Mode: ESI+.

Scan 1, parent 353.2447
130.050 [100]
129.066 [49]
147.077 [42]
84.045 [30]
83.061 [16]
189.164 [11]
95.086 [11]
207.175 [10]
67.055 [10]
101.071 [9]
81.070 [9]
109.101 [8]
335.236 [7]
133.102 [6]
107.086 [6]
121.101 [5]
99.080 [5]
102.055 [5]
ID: Ion C19H33N2O4+, likely [M+H]+ of C19H32N2O4; structure open. Likely class: Carboxylic acids and derivatives. Eluted at 4.3 min.
Peaks:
67.055 = C5H7+
81.070 = C6H9+
83.061 = C4H7N2+
84.045 = C4H6NO+
95.086 = C7H11+
99.080 = C6H11O+
101.071 = C4H9N2O+
102.055 = C4H8NO2+
107.086 = C8H11+
109.101 = C8H13+
121.101 = C9H13+
129.066 = C5H9N2O2+
130.050 = C5H8NO3+
133.102 = C10H13+
147.077 = C5H11N2O3+
189.164 = C14H21+
207.175 = C14H23O+

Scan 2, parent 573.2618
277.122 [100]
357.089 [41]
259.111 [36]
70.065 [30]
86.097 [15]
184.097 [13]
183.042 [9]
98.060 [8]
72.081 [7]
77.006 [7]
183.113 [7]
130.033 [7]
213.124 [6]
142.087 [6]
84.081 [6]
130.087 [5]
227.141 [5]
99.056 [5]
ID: By mass alone: 130.087 C6H12NO2+, 98.060 C5H8NO+, 86.097 C5H12N+, 84.081 C5H10N+, 72.081 C4H10N+, 70.065 C4H8N+. Possible markers: 86.097 (leucine or isoleucine immonium), 70.065 (proline immonium). Eluted at 4.4 min.

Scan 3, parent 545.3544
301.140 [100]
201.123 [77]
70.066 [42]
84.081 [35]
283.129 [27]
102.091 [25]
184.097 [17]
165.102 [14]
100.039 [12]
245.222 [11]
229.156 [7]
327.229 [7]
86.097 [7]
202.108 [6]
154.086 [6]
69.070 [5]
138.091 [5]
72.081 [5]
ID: Tentative composition C26H49N4O8+. Eluted at 4.4 min.
Peaks:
69.070 = C5H9+
70.066 = C4H8N+
72.081 = C4H10N+
84.081 = C5H10N+
86.097 = C5H12N+
100.039 = C4H6NO2+
102.091 = C5H12NO+
138.091 = C8H12NO+
154.086 = C8H12NO2+
165.102 = C9H13N2O+
184.097 = C9H14NO3+
201.123 = C9H17N2O3+
202.108 = C9H16NO4+
245.222 = C13H29N2O2+
283.129 = C13H19N2O5+
301.140 = C13H21N2O6+
327.229 = C17H31N2O4+

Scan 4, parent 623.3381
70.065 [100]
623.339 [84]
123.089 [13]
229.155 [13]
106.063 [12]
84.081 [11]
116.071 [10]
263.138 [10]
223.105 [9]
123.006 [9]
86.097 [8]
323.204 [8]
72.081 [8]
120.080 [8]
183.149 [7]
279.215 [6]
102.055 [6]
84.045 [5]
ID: [M+Na]+ of C27H48N6O9, probably deferrioxamine E, O=C1CCC(O)=NCCCCCN(O)C(=O)CCC(O)=NCCCCCN(O)C(=O)CCC(O)=NCCCCCN1O. Likely class: Macrolactams. This ion alone may not settle the call. Eluted at 4.4 min.
Peaks:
70.065 = C4H8N+
72.081 = C4H10N+
84.045 = C4H6NO+
84.081 = C5H10N+
86.097 = C5H12N+
102.055 = C4H8NO2+
106.063 = C5H9NNa+
116.071 = C5H10NO2+
120.080 = C8H10N+
123.006 = C4H4NaO3+
123.089 = C5H12N2Na+
183.149 = C10H19N2O+
223.105 = C9H16N2NaO3+
229.155 = C11H21N2O3+
323.204 = C11H27N6O5+
623.339 = C27H48N6NaO9+ precursor

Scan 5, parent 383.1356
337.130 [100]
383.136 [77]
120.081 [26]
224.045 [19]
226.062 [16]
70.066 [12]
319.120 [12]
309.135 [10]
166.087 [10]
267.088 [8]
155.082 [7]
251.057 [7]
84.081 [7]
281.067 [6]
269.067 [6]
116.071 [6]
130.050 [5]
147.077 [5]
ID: Precursor loses CH2O2 to 337.130, CH2O2 + H2O to 319.120. Formula candidates: C19H19N4O5+ 0.75. The first would be C19H18N4O5 as [M+H]+. If C19H19N4O5+: main product ions: 337.130 C18H17N4O3+, 319.120 C18H15N4O2+, 309.135 C17H17N4O2+, 281.067 C14H9N4O3+, 269.067 C13H9N4O3+, 267.088 C14H11N4O2+, 251.057 C13H7N4O2+, 226.062 C12H8N3O2+, 166.087 C9H12NO2+, 155.082 C7H11N2O2+, 147.077 C5H11N2O3+, 130.050 C5H8NO3+, 120.081 C8H10N+, 116.071 C5H10NO2+, 84.081 C5H10N+, 70.066 C4H8N+. Eluted at 4.5 min.

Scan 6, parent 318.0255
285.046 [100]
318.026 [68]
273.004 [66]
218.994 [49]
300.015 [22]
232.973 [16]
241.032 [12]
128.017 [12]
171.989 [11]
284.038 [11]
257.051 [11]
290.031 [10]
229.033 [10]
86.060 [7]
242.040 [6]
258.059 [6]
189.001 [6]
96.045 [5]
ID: Tentative composition C15H12NO3S2+. Eluted at 4.5 min.
Peaks:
96.045 = C5H6NO+
128.017 = C5H6NOS+
171.989 = C6H6NOS2+
218.994 = C11H7OS2+ (C4H5NO2 lost)
229.033 = C13H9O2S+ (C2H3NOS lost)
241.032 = C14H9O2S+ (CH3NOS lost)
257.051 = C14H11NO2S+•
258.059 = C14H12NO2S+ (COS lost)
273.004 = C14H9O2S2+ (CH3NO lost)
284.038 = C15H10NO3S+ (H2S lost)
285.046 = C15H11NO3S+•
290.031 = C14H12NO2S2+ (CO lost)
300.015 = C15H10NO2S2+ (H2O lost)
318.026 = C15H12NO3S2+ precursor

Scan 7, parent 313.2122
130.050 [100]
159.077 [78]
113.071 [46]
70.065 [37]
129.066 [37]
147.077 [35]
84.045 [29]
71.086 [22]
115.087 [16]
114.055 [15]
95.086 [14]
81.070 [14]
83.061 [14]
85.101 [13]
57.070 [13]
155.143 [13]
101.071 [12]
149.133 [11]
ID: Tentative composition C16H29N2O4+. This ion alone may not settle the call. Eluted at 4.5 min.
Peaks:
57.070 = C4H9+
70.065 = C4H8N+
71.086 = C5H11+
81.070 = C6H9+
83.061 = C4H7N2+
84.045 = C4H6NO+
85.101 = C6H13+
95.086 = C7H11+
101.071 = C4H9N2O+
113.071 = C5H9N2O+
114.055 = C5H8NO2+
115.087 = C5H11N2O+
129.066 = C5H9N2O2+
130.050 = C5H8NO3+
147.077 = C5H11N2O3+
149.133 = C11H17+
155.143 = C10H19O+
159.077 = C6H11N2O3+

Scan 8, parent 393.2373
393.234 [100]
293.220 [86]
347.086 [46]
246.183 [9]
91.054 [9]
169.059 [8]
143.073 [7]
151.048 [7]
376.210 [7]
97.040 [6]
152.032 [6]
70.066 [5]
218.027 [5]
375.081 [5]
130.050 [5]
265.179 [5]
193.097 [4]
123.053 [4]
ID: By mass alone: 130.050 C5H8NO3+, 97.040 C4H5N2O+, 91.054 C7H7+, 70.066 C4H8N+. Eluted at 4.8 min.

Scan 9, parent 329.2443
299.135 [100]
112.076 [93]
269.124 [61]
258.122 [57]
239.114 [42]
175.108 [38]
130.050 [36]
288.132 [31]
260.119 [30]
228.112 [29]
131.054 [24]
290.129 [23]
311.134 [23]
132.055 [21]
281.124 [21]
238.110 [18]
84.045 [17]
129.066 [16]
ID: Ion formula C17H33N2O4+; adduct and structure open. A better scan would help confirm this. Much of the strong signal is not assigned to this ion. Eluted at 4.8 min.

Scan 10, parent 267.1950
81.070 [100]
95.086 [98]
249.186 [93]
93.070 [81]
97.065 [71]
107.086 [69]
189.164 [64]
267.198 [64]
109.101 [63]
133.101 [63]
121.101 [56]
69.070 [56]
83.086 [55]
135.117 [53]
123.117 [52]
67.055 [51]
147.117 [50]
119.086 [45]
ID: Precursor loses H2O to 249.186. By mass alone: 147.117 C11H15+, 135.117 C10H15+, 133.101 C10H13+, 123.117 C9H15+, 121.101 C9H13+, 119.086 C9H11+, 109.101 C8H13+, 107.086 C8H11+, 97.065 C6H9O+, 95.086 C7H11+, 93.070 C7H9+, 83.086 C6H11+, 81.070 C6H9+, 69.070 C5H9+, 67.055 C5H7+. Eluted at 4.8 min.

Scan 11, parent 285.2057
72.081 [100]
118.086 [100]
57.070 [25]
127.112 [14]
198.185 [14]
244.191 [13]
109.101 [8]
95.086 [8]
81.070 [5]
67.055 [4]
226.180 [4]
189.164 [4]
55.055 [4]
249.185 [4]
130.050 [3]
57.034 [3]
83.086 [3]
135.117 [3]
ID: Tentative composition C16H29O4+. This ion alone may not settle the call. Much of the strong signal is not assigned to this ion. Eluted at 4.9 min.

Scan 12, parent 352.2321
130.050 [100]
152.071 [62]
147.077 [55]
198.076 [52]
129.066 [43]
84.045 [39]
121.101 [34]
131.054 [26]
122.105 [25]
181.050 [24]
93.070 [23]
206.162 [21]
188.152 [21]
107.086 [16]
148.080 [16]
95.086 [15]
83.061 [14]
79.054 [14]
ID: By mass alone: 152.071 C8H10NO2+, 147.077 C5H11N2O3+, 130.050 C5H8NO3+, 129.066 C5H9N2O2+, 121.101 C9H13+, 107.086 C8H11+, 95.086 C7H11+, 93.070 C7H9+, 84.045 C4H6NO+, 83.061 C4H7N2+, 79.054 C6H7+. Possible markers: 84.045 (glutamate or glutamine fragment). Eluted at 5.0 min.

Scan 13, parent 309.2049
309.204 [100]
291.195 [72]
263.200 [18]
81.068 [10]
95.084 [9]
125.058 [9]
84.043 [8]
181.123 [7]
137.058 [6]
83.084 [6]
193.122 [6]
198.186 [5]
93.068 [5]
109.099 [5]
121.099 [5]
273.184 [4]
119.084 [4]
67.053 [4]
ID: Precursor loses H2O to 291.195, CH2O2 to 263.200. Eluted at 5.0 min.

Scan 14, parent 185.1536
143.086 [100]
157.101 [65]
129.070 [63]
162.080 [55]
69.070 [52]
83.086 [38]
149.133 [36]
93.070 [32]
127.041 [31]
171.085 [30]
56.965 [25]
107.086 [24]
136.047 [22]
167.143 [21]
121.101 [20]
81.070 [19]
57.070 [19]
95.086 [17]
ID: Ion C11H21O2+, likely [M+H]+ of C11H20O2; structure open. Eluted at 5.1 min.

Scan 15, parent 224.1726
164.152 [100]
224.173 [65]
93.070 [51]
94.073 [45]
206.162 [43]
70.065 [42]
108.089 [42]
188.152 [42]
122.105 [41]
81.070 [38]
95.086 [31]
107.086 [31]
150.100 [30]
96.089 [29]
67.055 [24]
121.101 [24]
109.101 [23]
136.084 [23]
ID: Precursor loses H2O to 206.162, 2 H2O to 188.152, C2H4O2 to 164.152. By mass alone: 70.065 C4H8N+. Possible markers: 70.065 (proline immonium). Eluted at 5.3 min.

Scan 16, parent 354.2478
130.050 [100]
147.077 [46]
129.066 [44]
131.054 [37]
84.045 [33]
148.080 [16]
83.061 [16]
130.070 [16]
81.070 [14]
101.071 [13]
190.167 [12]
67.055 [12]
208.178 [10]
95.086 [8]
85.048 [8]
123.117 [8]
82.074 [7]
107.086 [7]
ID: By mass alone: 147.077 C5H11N2O3+, 130.050 C5H8NO3+, 129.066 C5H9N2O2+, 123.117 C9H15+, 107.086 C8H11+, 101.071 C4H9N2O+, 95.086 C7H11+, 84.045 C4H6NO+, 83.061 C4H7N2+, 81.070 C6H9+, 67.055 C5H7+. Possible markers: 84.045 (glutamate or glutamine fragment). Eluted at 5.3 min.

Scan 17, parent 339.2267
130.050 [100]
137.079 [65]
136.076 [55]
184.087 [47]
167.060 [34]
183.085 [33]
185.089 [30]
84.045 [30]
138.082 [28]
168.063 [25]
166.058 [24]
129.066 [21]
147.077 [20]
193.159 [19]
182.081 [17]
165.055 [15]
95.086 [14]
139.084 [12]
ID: By mass alone: 147.077 C5H11N2O3+, 136.076 C8H10NO+, 130.050 C5H8NO3+, 129.066 C5H9N2O2+, 95.086 C7H11+, 84.045 C4H6NO+. Possible markers: 136.076 (tyrosine immonium), 84.045 (glutamate or glutamine fragment). Eluted at 5.3 min.

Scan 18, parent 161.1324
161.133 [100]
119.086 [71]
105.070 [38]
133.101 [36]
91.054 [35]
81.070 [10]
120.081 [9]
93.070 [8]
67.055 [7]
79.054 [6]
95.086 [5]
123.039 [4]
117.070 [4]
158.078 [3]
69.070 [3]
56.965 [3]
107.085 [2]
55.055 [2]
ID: Precursor loses C2H4 to 133.101, C3H6 to 119.086, C4H8 to 105.070, C5H8 to 93.070. Formula candidates: C12H17+ 0.88. If C12H17+: fragment formulas: 133.101 C10H13+, 119.086 C9H11+, 117.070 C9H9+, 105.070 C8H9+, 95.086 C7H11+, 93.070 C7H9+, 91.054 C7H7+, 81.070 C6H9+, 79.054 C6H7+, 69.070 C5H9+, 67.055 C5H7+. Eluted at 5.4 min.

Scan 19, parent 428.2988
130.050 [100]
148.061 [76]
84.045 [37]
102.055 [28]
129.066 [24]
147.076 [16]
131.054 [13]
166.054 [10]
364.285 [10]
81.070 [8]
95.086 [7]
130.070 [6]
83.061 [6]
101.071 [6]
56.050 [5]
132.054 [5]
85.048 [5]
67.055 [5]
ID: Ion C23H42NO6+, likely [M+H]+ of C23H41NO6; structure open. Likely class: Carboxylic acids and derivatives. Eluted at 5.5 min.
Peaks:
56.050 = C3H6N+
67.055 = C5H7+
81.070 = C6H9+
84.045 = C4H6NO+
95.086 = C7H11+
102.055 = C4H8NO2+
130.050 = C5H8NO3+
148.061 = C5H10NO4+
364.285 = C22H38NO3+ (CH2O2 + H2O lost)

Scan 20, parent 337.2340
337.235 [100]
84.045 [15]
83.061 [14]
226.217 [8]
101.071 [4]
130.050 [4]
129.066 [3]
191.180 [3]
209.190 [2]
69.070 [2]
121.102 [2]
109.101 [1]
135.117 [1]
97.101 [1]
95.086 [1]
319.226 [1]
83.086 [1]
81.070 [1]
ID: By mass alone: 135.117 C10H15+, 130.050 C5H8NO3+, 129.066 C5H9N2O2+, 121.102 C9H13+, 109.101 C8H13+, 101.071 C4H9N2O+, 97.101 C7H13+, 95.086 C7H11+, 84.045 C4H6NO+, 83.086 C6H11+, 83.061 C4H7N2+, 81.070 C6H9+, 69.070 C5H9+. Possible markers: 84.045 (glutamate or glutamine fragment). Formula candidates: C15H33N2O6+ 0.23. Eluted at 5.5 min.

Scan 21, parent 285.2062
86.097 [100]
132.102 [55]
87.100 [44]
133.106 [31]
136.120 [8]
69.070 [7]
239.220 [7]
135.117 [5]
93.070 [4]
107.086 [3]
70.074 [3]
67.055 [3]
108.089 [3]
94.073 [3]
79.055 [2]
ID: By mass alone: 135.117 C10H15+, 86.097 C5H12N+, 69.070 C5H9+. Possible markers: 86.097 (leucine or isoleucine immonium). Eluted at 5.6 min.

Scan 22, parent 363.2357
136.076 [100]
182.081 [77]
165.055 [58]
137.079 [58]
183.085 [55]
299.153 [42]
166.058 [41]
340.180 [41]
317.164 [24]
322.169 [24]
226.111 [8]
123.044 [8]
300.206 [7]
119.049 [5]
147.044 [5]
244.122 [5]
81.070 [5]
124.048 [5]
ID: By mass alone: 136.076 C8H10NO+, 123.044 C7H7O2+, 81.070 C6H9+. Possible markers: 136.076 (tyrosine immonium). Eluted at 5.6 min.

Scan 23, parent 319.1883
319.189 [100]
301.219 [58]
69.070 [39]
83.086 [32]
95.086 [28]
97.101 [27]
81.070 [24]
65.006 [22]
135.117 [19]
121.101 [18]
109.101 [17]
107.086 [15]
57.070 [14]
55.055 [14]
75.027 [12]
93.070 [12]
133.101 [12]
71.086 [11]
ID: Ion formula C17H28NaO4+; adduct and structure open. This ion alone may not settle the call. Eluted at 5.6 min.
Peaks:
55.055 = C4H7+
57.070 = C4H9+
69.070 = C5H9+
71.086 = C5H11+
81.070 = C6H9+
83.086 = C6H11+
93.070 = C7H9+
95.086 = C7H11+
97.101 = C7H13+
107.086 = C8H11+
109.101 = C8H13+
121.101 = C9H13+
133.101 = C10H13+
135.117 = C10H15+
319.189 = C17H28NaO4+ precursor

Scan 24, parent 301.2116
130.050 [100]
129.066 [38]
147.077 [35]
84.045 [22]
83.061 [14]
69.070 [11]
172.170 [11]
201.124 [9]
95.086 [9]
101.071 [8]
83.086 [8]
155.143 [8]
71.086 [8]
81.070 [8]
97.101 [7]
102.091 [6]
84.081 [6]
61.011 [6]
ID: Tentatively Gln-C10:0, CCCCCCCCCC(=O)NC(CCC(N)=O)C(=O)O (C15H28N2O4, [M+H]+). Likely class: Carboxylic acids and derivatives. Eluted at 5.7 min.
Structure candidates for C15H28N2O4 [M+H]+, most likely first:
Gln-C10:0, CCCCCCCCCC(=O)NC(CCC(N)=O)C(=O)O: 64%
2-amino-5-(decanoylamino)-5-oxopentanoic acid, CCCCCCCCCC(=O)NC(=O)CCC(N)C(=O)O: 4%
something else: 32%
Peaks:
69.070 = C5H9+
71.086 = C5H11+
81.070 = C6H9+
83.061 = C4H7N2+
83.086 = C6H11+
84.045 = C4H6NO+
84.081 = C5H10N+
95.086 = C7H11+
97.101 = C7H13+
101.071 = C4H9N2O+
102.091 = C5H12NO+
129.066 = C5H9N2O2+
130.050 = C5H8NO3+
147.077 = C5H11N2O3+
155.143 = C10H19O+
172.170 = C10H22NO+
201.124 = C9H17N2O3+

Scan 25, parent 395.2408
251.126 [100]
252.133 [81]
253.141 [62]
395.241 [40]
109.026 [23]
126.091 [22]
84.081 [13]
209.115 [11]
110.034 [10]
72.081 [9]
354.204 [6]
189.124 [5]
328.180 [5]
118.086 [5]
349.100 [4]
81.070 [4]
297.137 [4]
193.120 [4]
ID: By mass alone: 126.091 C7H12NO+, 84.081 C5H10N+, 72.081 C4H10N+. Eluted at 5.7 min.

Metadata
Source given for the study: Bacteria
Instrument: Q Exactive
Preparation in this study: Methanol extraction of cultures; C18 reversed-phase UHPLC, Thermo Q Exactive, positive polarity data-dependent LC-MS/MS.
Sample metadata: strain: JB182
Study: Cheese culture extracts 20190516
